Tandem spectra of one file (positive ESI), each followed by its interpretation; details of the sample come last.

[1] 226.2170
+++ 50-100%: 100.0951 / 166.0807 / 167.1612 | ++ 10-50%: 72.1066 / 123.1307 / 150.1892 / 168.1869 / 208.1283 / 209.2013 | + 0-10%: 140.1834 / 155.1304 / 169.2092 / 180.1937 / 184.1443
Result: Best ion formula, uncertain: C14H28NO+. This scan alone may not settle the call. Some main peaks are unassigned, so the spectrum may be mixed. Observed at 26.3 min.

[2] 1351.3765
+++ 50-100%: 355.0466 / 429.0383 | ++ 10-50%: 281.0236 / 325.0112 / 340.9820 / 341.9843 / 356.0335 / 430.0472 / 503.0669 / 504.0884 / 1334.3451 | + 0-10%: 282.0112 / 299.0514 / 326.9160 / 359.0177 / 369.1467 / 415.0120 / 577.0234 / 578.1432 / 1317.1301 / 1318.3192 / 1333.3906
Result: Reads as siloxane background ion. This scan alone may not settle the call. Observed at 26.3 min.

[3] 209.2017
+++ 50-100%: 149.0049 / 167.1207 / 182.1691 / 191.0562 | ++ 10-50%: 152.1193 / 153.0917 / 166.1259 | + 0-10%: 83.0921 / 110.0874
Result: Ion formula C13H25N2+; adduct and structure open. This scan alone may not settle the call. Observed at 26.4 min.

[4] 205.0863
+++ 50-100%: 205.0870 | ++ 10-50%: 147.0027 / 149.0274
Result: Best ion formula, uncertain: C12H13O3+. This scan alone may not settle the call. Observed at 26.4 min.

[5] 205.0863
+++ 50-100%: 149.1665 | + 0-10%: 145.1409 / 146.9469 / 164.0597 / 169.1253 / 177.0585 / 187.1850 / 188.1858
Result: Best ion formula, uncertain: C12H13O3+. This scan alone may not settle the call. Some main peaks are unassigned, so the spectrum may be mixed. Observed at 26.4 min.

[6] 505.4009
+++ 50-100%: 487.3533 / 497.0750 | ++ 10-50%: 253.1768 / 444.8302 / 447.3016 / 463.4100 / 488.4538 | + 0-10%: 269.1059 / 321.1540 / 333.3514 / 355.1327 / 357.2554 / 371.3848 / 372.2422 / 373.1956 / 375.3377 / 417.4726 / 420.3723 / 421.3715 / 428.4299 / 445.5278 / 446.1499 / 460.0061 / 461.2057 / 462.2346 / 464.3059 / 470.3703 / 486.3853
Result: Best ion formula, uncertain: C30H53N2O4+. This scan alone may not settle the call. Observed at 26.5 min.

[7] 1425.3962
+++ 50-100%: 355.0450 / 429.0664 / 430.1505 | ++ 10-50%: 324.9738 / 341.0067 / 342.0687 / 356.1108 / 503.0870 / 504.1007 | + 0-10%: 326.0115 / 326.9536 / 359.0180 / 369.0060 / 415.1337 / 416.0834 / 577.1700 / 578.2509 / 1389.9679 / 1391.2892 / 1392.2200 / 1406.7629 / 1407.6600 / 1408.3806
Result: Reads as siloxane background ion. This scan alone may not settle the call. Observed at 26.6 min.

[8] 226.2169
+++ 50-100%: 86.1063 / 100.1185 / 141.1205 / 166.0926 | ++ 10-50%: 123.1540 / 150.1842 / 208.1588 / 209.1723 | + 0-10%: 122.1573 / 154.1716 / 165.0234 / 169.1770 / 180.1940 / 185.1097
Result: Best ion formula, uncertain: C14H28NO+. This scan alone may not settle the call. Some main peaks are unassigned, so the spectrum may be mixed. Observed at 26.7 min.

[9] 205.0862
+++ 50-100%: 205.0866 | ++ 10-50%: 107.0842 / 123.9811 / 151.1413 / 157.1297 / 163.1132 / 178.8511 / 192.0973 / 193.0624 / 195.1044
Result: Ion formula C12H13O3+; adduct and structure open. This scan alone may not settle the call. Observed at 26.7 min.

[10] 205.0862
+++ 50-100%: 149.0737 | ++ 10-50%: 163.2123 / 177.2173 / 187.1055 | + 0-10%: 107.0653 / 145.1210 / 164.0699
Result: Ion formula C12H13O3+; adduct and structure open. This scan alone may not settle the call. Some main peaks are unassigned, so the spectrum may be mixed. Observed at 26.7 min.

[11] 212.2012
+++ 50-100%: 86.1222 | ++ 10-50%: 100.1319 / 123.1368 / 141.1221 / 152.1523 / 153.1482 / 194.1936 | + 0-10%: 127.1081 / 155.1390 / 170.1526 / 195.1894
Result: Best ion formula, uncertain: C13H26NO+. Some main peaks are unassigned, so the spectrum may be mixed. Observed at 26.8 min.

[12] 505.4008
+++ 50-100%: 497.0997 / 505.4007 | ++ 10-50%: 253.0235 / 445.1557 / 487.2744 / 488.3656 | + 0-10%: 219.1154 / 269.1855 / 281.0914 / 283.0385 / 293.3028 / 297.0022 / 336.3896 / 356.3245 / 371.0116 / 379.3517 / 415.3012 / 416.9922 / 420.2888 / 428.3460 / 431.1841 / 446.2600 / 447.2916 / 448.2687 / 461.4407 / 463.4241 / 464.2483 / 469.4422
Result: Best ion formula, uncertain: C30H53N2O4+. This scan alone may not settle the call. Observed at 26.9 min.

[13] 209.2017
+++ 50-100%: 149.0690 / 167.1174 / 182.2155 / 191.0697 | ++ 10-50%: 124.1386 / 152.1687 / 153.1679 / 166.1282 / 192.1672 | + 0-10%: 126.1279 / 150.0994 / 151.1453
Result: Ion formula C13H25N2+; adduct and structure open. This scan alone may not settle the call. Observed at 26.9 min.

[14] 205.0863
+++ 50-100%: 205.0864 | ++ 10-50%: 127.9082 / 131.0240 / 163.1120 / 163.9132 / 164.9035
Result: Best ion formula, uncertain: C12H13O3+. Observed at 27.0 min.

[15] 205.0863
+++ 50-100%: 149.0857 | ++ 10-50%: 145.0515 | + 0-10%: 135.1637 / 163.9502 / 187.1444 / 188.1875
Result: Best ion formula, uncertain: C12H13O3+. This scan alone may not settle the call. Some main peaks are unassigned, so the spectrum may be mixed. Observed at 27.0 min.

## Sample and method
Organism: Homo sapiens
Acquired on: LTQ Velos ETD
Clinical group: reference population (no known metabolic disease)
Method: lipidomics LC-MS/MS positive mode
Material: cerebrospinal fluid
Dataset: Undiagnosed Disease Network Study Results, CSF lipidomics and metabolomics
